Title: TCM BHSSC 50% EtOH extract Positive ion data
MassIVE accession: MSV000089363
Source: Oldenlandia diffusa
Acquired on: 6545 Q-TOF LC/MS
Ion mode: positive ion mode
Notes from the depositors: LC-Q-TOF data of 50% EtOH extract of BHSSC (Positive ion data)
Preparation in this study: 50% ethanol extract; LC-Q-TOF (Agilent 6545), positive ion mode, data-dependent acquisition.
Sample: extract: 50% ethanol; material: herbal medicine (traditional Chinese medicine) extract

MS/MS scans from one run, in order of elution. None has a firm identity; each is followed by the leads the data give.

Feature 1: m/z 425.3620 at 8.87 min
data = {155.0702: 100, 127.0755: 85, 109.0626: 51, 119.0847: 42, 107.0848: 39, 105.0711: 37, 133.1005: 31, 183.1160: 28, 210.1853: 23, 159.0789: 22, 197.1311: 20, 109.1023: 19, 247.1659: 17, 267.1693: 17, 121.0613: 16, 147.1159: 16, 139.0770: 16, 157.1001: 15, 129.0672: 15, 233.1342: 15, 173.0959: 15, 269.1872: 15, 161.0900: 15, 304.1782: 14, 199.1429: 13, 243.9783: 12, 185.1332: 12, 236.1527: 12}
Peaks explained: 155.0702 C8H11O3+, 127.0755 C7H11O2+. [M+H]+ of C26H48O4; best candidate, uncertain: DINCH, CC(C)CCCCCCOC(=O)C1CCCCC1C(=O)OCCCCCCC(C)C.

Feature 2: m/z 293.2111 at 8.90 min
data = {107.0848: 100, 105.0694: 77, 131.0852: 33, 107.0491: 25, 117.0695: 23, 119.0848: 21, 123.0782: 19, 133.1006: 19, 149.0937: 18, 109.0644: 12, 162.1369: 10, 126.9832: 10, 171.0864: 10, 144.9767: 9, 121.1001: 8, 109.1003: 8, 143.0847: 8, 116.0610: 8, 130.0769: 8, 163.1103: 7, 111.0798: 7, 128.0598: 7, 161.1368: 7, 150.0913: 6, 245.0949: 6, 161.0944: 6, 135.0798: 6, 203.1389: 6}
C18H29O3+; most likely C18H28O3 as [M+H]+. No structure assigned.

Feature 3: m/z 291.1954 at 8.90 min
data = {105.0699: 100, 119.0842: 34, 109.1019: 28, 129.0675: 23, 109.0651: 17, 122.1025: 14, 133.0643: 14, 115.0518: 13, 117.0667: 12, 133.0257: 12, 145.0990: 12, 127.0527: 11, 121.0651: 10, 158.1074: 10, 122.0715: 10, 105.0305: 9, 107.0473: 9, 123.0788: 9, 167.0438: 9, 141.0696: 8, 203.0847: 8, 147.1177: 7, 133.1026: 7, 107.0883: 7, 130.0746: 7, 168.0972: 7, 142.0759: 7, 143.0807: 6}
C18H27O3+; most likely C18H26O3 as [M+H]+. No structure assigned. A better scan would help confirm this.

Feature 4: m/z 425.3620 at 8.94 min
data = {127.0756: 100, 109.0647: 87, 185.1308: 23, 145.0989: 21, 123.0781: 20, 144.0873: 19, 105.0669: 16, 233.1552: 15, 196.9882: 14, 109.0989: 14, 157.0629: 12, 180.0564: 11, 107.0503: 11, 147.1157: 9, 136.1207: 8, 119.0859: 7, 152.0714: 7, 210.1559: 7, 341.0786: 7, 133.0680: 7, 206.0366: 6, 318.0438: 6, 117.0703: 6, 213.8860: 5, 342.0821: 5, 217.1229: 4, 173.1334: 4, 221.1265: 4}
Peaks explained: 185.1308 C14H17+, 147.1157 C11H15+, 127.0756 C7H11O2+, 119.0859 C9H11+, 117.0703 C9H9+, 109.0647 C7H9O+. Tentative composition C26H49O4+.
Ranked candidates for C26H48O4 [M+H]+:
  0.25 DINCH, CC(C)CCCCCCOC(=O)C1CCCCC1C(=O)OCCCCCCC(C)C
  0.75 none of these

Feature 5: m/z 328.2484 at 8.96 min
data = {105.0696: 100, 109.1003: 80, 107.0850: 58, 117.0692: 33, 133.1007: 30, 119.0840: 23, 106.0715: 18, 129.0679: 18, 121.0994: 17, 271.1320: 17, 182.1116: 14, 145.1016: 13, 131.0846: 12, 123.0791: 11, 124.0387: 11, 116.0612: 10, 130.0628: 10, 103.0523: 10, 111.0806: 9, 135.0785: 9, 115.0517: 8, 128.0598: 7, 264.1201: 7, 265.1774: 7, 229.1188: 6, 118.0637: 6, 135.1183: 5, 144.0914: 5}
Main product ions: 109.1003 C8H13+, 105.0696 C8H9+. C18H34NO4+; most likely C18H30O4 as [M+NH4]+. No structure assigned.

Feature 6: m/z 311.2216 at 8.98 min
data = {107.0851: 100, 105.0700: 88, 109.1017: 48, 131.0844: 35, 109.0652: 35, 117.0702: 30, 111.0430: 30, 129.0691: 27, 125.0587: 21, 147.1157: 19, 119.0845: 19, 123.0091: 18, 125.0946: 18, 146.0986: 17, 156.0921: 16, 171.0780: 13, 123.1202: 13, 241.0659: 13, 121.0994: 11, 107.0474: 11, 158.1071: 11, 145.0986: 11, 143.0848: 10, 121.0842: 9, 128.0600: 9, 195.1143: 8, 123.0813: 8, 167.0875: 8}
Main product ions: 131.0844 C10H11+, 117.0702 C9H9+, 109.1017 C8H13+, 109.0652 C7H9O+, 107.0851 C8H11+, 105.0700 C8H9+. Tentative composition C18H31O4+.

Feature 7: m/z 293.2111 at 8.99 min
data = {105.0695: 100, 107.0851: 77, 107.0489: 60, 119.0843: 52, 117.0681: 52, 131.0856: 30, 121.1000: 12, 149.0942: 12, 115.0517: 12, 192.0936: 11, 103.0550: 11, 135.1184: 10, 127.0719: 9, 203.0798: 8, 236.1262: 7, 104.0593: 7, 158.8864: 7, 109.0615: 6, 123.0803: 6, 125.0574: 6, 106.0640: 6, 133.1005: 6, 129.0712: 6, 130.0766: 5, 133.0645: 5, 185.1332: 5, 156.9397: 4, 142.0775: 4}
Main product ions: 119.0843 C9H11+, 107.0851 C8H11+, 107.0489 C7H7O+, 105.0695 C8H9+. C18H29O3+; most likely C18H28O3 as [M+H]+. No structure assigned.

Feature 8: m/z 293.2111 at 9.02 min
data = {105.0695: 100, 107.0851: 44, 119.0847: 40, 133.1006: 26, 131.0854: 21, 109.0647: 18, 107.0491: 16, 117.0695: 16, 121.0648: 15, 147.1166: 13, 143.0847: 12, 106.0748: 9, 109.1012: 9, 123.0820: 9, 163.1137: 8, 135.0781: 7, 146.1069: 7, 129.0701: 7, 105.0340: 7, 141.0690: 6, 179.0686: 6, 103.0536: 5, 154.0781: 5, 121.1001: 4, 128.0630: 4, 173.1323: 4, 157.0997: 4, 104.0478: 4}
Main product ions: 119.0847 C9H11+, 107.0851 C8H11+, 105.0695 C8H9+. C18H29O3+; most likely C18H28O3 as [M+H]+. No structure assigned.

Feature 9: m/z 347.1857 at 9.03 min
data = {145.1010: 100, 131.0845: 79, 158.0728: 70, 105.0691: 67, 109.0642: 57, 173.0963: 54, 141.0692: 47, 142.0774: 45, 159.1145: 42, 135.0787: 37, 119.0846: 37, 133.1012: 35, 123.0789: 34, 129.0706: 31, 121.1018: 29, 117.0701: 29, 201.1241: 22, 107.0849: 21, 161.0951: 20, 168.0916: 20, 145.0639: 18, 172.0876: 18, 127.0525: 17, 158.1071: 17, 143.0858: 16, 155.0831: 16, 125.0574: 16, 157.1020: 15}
Fragments: 173.0963 C12H13O+, 145.1010 C11H13+, 141.0692 C11H9+, 131.0845 C10H11+, 109.0642 C7H9O+, 105.0691 C8H9+. C20H27O5+; most likely C20H26O5 as [M+H]+. No structure assigned.
Ranked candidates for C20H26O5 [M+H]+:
  0.32 CC=C(C)C(=O)OC1C2C(CC(C)C3=CCC(=O)C31C)OC(=O)C2C
  0.68 none of these

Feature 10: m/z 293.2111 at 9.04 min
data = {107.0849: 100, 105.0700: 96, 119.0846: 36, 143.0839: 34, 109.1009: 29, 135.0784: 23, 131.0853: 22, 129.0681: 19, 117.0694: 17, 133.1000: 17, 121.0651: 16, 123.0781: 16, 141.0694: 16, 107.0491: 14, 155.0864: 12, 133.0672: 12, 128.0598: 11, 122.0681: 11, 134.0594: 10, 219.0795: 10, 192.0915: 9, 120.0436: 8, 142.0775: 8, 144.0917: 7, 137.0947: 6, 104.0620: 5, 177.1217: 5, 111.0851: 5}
C18H29O3+; most likely C18H28O3 as [M+H]+. No structure assigned.

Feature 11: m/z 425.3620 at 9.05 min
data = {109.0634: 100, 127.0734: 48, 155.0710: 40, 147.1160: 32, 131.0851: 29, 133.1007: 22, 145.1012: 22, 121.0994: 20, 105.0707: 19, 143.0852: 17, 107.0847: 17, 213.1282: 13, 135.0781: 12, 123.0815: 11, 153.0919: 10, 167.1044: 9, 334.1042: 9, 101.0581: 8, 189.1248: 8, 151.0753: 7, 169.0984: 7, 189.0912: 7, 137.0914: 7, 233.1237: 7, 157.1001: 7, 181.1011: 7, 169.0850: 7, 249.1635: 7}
Fragment formulas: 147.1160 C11H15+, 109.0634 C7H9O+. [M+H]+ of C26H48O4; best candidate, uncertain: DINCH, CC(C)CCCCCCOC(=O)C1CCCCC1C(=O)OCCCCCCC(C)C.
Ranked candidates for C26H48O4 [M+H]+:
  0.57 DINCH, CC(C)CCCCCCOC(=O)C1CCCCC1C(=O)OCCCCCCC(C)C
  0.43 none of these

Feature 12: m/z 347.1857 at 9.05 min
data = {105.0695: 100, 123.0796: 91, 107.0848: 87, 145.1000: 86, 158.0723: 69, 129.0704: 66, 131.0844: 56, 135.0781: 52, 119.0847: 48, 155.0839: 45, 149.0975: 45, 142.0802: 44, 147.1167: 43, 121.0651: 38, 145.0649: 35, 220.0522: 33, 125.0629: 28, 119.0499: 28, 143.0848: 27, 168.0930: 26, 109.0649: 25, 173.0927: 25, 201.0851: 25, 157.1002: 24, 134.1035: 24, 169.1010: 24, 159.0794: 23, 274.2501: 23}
Fragment formulas: 145.1000 C11H13+, 123.0796 C8H11O+, 107.0848 C8H11+, 105.0695 C8H9+. C20H27O5+; most likely C20H26O5 as [M+H]+. No structure assigned.

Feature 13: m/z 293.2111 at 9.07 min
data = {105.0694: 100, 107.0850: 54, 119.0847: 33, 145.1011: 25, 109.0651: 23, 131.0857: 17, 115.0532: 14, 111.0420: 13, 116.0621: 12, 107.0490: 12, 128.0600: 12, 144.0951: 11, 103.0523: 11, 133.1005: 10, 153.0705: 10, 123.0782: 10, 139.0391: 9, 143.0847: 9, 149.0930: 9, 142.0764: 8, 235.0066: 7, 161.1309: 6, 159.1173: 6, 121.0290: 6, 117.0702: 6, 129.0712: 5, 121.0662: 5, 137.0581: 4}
Fragment formulas: 145.1011 C11H13+, 131.0857 C10H11+, 119.0847 C9H11+, 109.0651 C7H9O+, 107.0850 C8H11+, 105.0694 C8H9+. C18H29O3+; most likely C18H28O3 as [M+H]+. No structure assigned.

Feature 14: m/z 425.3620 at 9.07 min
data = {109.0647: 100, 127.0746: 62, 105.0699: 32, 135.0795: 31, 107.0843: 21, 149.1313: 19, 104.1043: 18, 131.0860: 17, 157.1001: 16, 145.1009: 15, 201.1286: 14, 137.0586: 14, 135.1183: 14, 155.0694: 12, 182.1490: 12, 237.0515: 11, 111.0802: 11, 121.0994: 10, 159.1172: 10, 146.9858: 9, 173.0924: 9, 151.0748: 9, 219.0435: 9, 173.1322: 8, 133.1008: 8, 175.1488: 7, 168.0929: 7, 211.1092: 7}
Assigned ions: 149.1313 C11H17+, 135.0795 C9H11O+, 127.0746 C7H11O2+, 109.0647 C7H9O+, 107.0843 C8H11+, 105.0699 C8H9+. Tentative composition C26H49O4+.
Ranked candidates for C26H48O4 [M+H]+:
  0.12 DINCH, CC(C)CCCCCCOC(=O)C1CCCCC1C(=O)OCCCCCCC(C)C
  0.06 dinonyl cyclohexane-1,2-dicarboxylate, CCCCCCCCCOC(=O)C1CCCCC1C(=O)OCCCCCCCCC
  0.82 none of these

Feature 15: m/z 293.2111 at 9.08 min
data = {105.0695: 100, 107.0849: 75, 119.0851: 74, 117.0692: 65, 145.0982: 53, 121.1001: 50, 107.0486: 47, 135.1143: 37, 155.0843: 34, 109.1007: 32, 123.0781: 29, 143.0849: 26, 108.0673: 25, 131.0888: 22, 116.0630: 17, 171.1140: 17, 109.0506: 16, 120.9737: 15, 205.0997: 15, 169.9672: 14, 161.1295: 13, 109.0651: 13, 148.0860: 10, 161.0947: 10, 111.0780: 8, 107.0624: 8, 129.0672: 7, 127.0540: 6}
Assigned ions: 107.0849 C8H11+, 105.0695 C8H9+. C18H29O3+; most likely C18H28O3 as [M+H]+. No structure assigned.

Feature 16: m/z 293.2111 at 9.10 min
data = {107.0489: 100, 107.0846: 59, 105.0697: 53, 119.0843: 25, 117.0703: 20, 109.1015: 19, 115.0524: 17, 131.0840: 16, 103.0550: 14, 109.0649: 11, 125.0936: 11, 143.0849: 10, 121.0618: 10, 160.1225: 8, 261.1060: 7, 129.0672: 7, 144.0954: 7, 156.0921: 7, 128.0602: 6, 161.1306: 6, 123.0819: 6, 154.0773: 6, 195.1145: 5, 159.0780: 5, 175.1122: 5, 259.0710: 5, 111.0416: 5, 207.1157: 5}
Fragments: 119.0843 C9H11+, 117.0703 C9H9+, 109.1015 C8H13+, 107.0846 C8H11+, 107.0489 C7H7O+, 105.0697 C8H9+. C18H29O3+; most likely C18H28O3 as [M+H]+. No structure assigned.

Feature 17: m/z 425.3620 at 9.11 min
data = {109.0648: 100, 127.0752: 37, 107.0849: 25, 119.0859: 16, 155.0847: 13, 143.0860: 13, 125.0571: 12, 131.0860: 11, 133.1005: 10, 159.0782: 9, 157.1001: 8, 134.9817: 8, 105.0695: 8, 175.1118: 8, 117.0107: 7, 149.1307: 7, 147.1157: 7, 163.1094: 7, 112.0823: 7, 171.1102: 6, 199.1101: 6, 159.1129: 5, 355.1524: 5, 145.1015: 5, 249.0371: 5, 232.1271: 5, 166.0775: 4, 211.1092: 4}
Fragment formulas: 155.0847 C12H11+, 143.0860 C11H11+, 127.0752 C7H11O2+, 119.0859 C9H11+, 109.0648 C7H9O+, 107.0849 C8H11+. Tentative composition C26H49O4+.

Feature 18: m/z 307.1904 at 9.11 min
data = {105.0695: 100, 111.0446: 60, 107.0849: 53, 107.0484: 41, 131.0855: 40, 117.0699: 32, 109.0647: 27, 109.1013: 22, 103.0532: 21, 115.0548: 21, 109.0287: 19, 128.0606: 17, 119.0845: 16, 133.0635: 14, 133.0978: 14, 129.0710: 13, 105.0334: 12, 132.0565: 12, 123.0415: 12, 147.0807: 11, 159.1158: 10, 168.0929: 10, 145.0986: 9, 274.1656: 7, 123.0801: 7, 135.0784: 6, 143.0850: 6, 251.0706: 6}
Main product ions: 111.0446 C6H7O2+, 107.0849 C8H11+, 107.0484 C7H7O+, 105.0695 C8H9+. C18H27O4+; most likely C18H26O4 as [M+H]+. No structure assigned.

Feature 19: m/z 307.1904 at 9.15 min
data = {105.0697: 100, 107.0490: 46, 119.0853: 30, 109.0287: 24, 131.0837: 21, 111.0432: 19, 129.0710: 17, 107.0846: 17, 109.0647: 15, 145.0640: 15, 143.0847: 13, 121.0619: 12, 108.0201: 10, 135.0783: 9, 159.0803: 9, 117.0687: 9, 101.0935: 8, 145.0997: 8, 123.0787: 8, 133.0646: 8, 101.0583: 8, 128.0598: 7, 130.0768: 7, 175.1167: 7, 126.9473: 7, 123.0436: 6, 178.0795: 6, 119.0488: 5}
Peaks explained: 119.0853 C9H11+, 109.0287 C6H5O2+, 107.0490 C7H7O+, 105.0697 C8H9+. C18H27O4+; most likely C18H26O4 as [M+H]+. No structure assigned.
